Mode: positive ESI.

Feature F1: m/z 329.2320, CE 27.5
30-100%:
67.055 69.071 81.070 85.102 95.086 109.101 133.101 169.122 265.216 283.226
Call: Losses from the precursor: CH2O2 to 283.226, CH2O2 + H2O to 265.216. Small ions: 169.122 C10H17O2+, 109.101 C8H13+, 95.086 C7H11+, 85.102 C6H13+, 81.070 C6H9+, 67.055 C5H7+. No formula scored well. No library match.

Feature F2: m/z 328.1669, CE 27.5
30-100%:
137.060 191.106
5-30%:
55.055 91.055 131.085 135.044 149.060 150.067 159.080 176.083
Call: Small ions: 131.085 C10H11+, 91.055 C7H7+. No formula scored well. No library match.

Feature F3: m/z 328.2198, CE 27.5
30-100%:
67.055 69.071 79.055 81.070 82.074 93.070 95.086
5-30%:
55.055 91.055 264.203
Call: Losses from the precursor: CH2O2 + H2O to 264.203. Small ions: 95.086 C7H11+, 93.070 C7H9+, 91.055 C7H7+, 81.070 C6H9+, 79.055 C6H7+, 69.071 C5H9+. No formula scored well. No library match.

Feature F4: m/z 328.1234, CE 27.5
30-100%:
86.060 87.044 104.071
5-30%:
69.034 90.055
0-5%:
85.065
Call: Ranked ion formulas (unconfirmed): C11H22NO10+ (score 0.88, explains 93%). Assuming C11H22NO10+: peaks explained: 87.044 C4H7O2+, 69.034 C4H5O+. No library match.

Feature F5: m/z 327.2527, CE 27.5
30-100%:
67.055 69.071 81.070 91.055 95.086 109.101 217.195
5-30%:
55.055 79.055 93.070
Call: A weak lead: MG 16:2, C19H34O4, [M+H]+. Estimated probability 0.67.
Peaks: 55.055: C4H7+; 67.055: C5H7+; 69.071: C5H9+; 79.055: C6H7+; 81.070: C6H9+; 91.055: C7H7+; 93.070: C7H9+; 95.086: C7H11+; 109.101: C8H13+; 217.195: C16H25+

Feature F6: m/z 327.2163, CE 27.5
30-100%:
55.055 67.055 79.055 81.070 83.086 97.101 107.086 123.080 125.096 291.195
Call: Tentative composition C18H31O5+. Estimated probability 0.90.
Peaks: 55.055: C4H7+; 67.055: C5H7+; 79.055: C6H7+; 81.070: C6H9+; 83.086: C6H11+; 97.101: C7H13+; 107.086: C8H11+; 123.080: C8H11O+; 125.096: C8H13O+; 291.195: C18H27O3+

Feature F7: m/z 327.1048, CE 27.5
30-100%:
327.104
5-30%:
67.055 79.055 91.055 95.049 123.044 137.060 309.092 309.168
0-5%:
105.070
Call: Small ions: 105.070 C8H9+, 95.049 C6H7O+, 91.055 C7H7+, 79.055 C6H7+, 67.055 C5H7+. No formula scored well. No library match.

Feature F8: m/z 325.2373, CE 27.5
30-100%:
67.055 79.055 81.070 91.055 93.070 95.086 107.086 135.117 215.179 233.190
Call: Probably MG 16:3, C19H32O4, as [M+H]+. Estimated probability 0.85.
Peaks: 67.055: C5H7+; 79.055: C6H7+; 81.070: C6H9+; 91.055: C7H7+; 93.070: C7H9+; 95.086: C7H11+; 107.086: C8H11+; 135.117: C10H15+; 215.179: C16H23+; 233.190: C16H25O+

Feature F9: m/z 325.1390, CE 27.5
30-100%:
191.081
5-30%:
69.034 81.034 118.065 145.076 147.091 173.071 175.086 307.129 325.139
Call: [M+H]+ of C15H20N2O6, probably Quinoxalinedione + 2Methyl +, Cc1cc2[nH]c(=O)c(=O)n(CC(O)C(O)C(O)CO)c2cc1C. Class: Diazanaphthalenes. Estimated probability 0.83.
Structure candidates for C15H20N2O6 [M+H]+, most likely first: Quinoxalinedione + 2Methyl +, Cc1cc2[nH]c(=O)c(=O)n(CC(O)C(O)C(O)CO)c2cc1C (0.83); something else (0.17)
Peaks: 69.034: C4H5O+; 81.034: C5H5O+; 118.065: C8H8N+; 145.076: C9H9N2+; 147.091: C9H11N2+; 173.071: C10H9N2O+; 175.086: C10H11N2O+; 191.081: C10H11N2O2+; 307.129: C15H19N2O5+; 325.139: C15H21N2O6+ precursor

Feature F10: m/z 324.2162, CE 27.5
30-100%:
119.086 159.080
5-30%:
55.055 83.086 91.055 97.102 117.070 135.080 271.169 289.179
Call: Ion C18H30NO4+, likely [M+NH4]+ of C18H26O4; structure open. Estimated probability 0.90.
Peaks: 55.055: C4H7+; 83.086: C6H11+; 91.055: C7H7+; 97.102: C7H13+; 117.070: C9H9+; 119.086: C9H11+; 135.080: C9H11O+; 159.080: C11H11O+; 271.169: C18H23O2+; 289.179: C18H25O3+

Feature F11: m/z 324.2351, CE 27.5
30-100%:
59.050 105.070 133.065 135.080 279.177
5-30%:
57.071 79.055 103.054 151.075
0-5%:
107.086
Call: Losses from the precursor: C2H7N to 279.177. Small ions: 135.080 C9H11O+, 105.070 C8H9+, 103.054 C8H7+, 79.055 C6H7+. Ranked ion formulas (unconfirmed): C19H34NOS+ (score 0.46, explains 71%). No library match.

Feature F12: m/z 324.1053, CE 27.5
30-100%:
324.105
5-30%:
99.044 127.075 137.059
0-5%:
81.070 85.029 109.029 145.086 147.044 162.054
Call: Losses from the precursor: C6H10O5 to 162.054. Small ions: 145.086 C7H13O3+, 127.075 C7H11O2+, 109.029 C6H5O2+, 99.044 C5H7O2+, 85.029 C4H5O2+, 81.070 C6H9+. No formula scored well. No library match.

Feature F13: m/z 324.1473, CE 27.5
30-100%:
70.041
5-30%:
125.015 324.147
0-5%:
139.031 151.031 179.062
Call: Ion C16H23ClN3O2+, likely [M+H]+ of C16H22ClN3O2; structure open. Class: Benzene and substituted derivatives. Estimated probability 0.99.
Structure candidates for C16H22ClN3O2 [M+H]+, most likely first: CC(C)(C)C(O)(CC(O)c1ccc(Cl)cc1)Cn1cncn1 (0.29); something else (0.71)
Peaks: 125.015: C7H6Cl+; 324.147: C16H23ClN3O2+ precursor

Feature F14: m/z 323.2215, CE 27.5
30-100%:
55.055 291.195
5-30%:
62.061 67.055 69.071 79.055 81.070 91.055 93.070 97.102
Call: A weak lead: FA 18:4;O2 methyl ester, C19H30O4, [M+H]+. Estimated probability 0.67.
Peaks: 55.055: C4H7+; 67.055: C5H7+; 69.071: C5H9+; 79.055: C6H7+; 81.070: C6H9+; 91.055: C7H7+; 93.070: C7H9+; 97.102: C7H13+; 291.195: C18H27O3+

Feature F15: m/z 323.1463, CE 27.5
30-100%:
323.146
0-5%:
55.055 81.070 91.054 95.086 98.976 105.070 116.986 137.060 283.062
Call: Tentative composition C15H24NaO6+. The call may need more than this one scan. Estimated probability 0.51.
Peaks: 55.055: C4H7+; 81.070: C6H9+; 91.054: C7H7+; 95.086: C7H11+; 105.070: C8H9+; 137.060: C8H9O2+; 323.146: C15H24NaO6+ precursor

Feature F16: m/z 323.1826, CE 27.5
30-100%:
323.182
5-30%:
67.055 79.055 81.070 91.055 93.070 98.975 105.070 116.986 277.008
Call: Small ions: 105.070 C8H9+, 93.070 C7H9+, 91.055 C7H7+, 81.070 C6H9+, 79.055 C6H7+, 67.055 C5H7+. No formula scored well. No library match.

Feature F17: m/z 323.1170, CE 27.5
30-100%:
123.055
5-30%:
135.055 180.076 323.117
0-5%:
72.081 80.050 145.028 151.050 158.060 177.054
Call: Small ions: 123.055 C6H7N2O+. Ranked ion formulas (unconfirmed): C14H19N4O3S+ (score 0.47, explains 95%). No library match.

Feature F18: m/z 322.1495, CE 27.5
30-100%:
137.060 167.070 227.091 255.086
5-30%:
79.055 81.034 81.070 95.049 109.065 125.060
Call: Tentative composition C13H24NO8+. Estimated probability 0.86.
Peaks: 79.055: C6H7+; 81.034: C5H5O+; 81.070: C6H9+; 95.049: C6H7O+; 109.065: C7H9O+; 125.060: C7H9O2+; 137.060: C8H9O2+; 167.070: C9H11O3+; 227.091: C11H15O5+; 255.086: C12H15O6+

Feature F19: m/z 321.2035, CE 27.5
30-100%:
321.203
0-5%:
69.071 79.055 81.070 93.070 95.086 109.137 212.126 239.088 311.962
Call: Small ions: 95.086 C7H11+, 93.070 C7H9+, 81.070 C6H9+, 79.055 C6H7+, 69.071 C5H9+. No formula scored well. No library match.

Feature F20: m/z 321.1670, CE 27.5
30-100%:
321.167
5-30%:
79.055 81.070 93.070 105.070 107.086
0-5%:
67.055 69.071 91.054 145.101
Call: Ion C16H26NaO5+, likely [M+Na]+ of C16H26O5; structure open. Estimated probability 0.82.
Peaks: 67.055: C5H7+; 69.071: C5H9+; 79.055: C6H7+; 81.070: C6H9+; 91.054: C7H7+; 93.070: C7H9+; 105.070: C8H9+; 107.086: C8H11+; 145.101: C11H13+; 321.167: C16H26NaO5+ precursor

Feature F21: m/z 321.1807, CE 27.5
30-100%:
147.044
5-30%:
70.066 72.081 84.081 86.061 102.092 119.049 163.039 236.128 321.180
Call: Ion C17H25N2O4+, likely [M+H]+ of C17H24N2O4; structure open. Estimated probability 0.87.
Peaks: 70.066: C4H8N+; 72.081: C4H10N+; 84.081: C5H10N+; 86.061: C4H8NO+; 102.092: C5H12NO+; 119.049: C8H7O+; 147.044: C9H7O2+; 163.039: C9H7O3+; 236.128: C13H18NO3+; 321.180: C17H25N2O4+ precursor

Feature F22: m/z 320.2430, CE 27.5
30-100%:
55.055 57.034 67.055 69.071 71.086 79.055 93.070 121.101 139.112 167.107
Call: A weak lead: FA 16:1;O3, C16H30O5, [M+NH4]+. Estimated probability 0.52.
Peaks: 55.055: C4H7+; 57.034: C3H5O+; 67.055: C5H7+; 69.071: C5H9+; 71.086: C5H11+; 79.055: C6H7+; 93.070: C7H9+; 121.101: C9H13+; 139.112: C9H15O+; 167.107: C10H15O2+

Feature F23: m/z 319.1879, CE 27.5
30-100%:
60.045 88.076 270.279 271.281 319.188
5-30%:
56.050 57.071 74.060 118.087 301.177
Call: Losses from the precursor: H2O to 301.177. Small ions: 118.087 C5H12NO2+, 88.076 C4H10NO+, 74.060 C3H8NO+, 57.071 C4H9+, 56.050 C3H6N+. No formula scored well. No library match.

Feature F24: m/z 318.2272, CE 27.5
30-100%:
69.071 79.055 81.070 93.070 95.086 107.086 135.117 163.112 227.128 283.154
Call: Small ions: 107.086 C8H11+, 95.086 C7H11+, 93.070 C7H9+, 81.070 C6H9+, 79.055 C6H7+, 69.071 C5H9+. No formula scored well. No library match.

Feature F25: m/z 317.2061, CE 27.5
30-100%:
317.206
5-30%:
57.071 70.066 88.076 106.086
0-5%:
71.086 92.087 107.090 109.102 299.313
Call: Small ions: 109.102 C8H13+, 106.086 C4H12NO2+, 88.076 C4H10NO+, 71.086 C5H11+. No formula scored well. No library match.

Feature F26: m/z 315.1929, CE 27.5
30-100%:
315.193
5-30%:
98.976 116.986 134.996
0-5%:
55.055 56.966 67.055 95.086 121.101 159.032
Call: Small ions: 121.101 C9H13+, 95.086 C7H11+, 67.055 C5H7+. No formula scored well. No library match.

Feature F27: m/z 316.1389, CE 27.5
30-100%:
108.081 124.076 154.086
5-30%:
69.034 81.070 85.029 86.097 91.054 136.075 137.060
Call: Ion C14H22NO7+, likely [M+H]+ of C14H21NO7; structure open. Estimated probability 0.76.
Peaks: 69.034: C4H5O+; 81.070: C6H9+; 85.029: C4H5O2+; 86.097: C5H12N+; 91.054: C7H7+; 108.081: C7H10N+; 124.076: C7H10NO+; 136.075: C8H10NO+; 137.060: C8H9O2+; 154.086: C8H12NO2+

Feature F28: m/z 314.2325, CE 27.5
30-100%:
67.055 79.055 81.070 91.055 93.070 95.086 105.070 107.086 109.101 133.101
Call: Ion C17H32NO4+, likely [M+NH4]+ of C17H28O4; structure open. Estimated probability 0.84.
Peaks: 67.055: C5H7+; 79.055: C6H7+; 81.070: C6H9+; 91.055: C7H7+; 93.070: C7H9+; 95.086: C7H11+; 105.070: C8H9+; 107.086: C8H11+; 109.101: C8H13+; 133.101: C10H13+

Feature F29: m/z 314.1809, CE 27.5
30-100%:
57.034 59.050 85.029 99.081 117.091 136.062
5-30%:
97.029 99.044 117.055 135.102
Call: Tentative composition C12H28NO8+. Estimated probability 0.86.
Peaks: 57.034: C3H5O+; 59.050: C3H7O+; 85.029: C4H5O2+; 97.029: C5H5O2+; 99.044: C5H7O2+; 99.081: C6H11O+; 117.055: C5H9O3+; 117.091: C6H13O2+; 135.102: C6H15O3+

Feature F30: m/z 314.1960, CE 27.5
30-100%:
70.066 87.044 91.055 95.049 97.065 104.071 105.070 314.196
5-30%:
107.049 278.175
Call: Tentative composition C16H28NO5+. The call may need more than this one scan. Estimated probability 0.54.
Peaks: 70.066: C4H8N+; 87.044: C4H7O2+; 91.055: C7H7+; 95.049: C6H7O+; 97.065: C6H9O+; 104.071: C4H10NO2+; 105.070: C8H9+; 107.049: C7H7O+; 278.175: C16H24NO3+; 314.196: C16H28NO5+ precursor

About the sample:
Study organism: Cycas revoluta
Instrument: Q Exactive
Title: Reference metabolome of Cycas revoluta, several tissues, redundant spectra removed
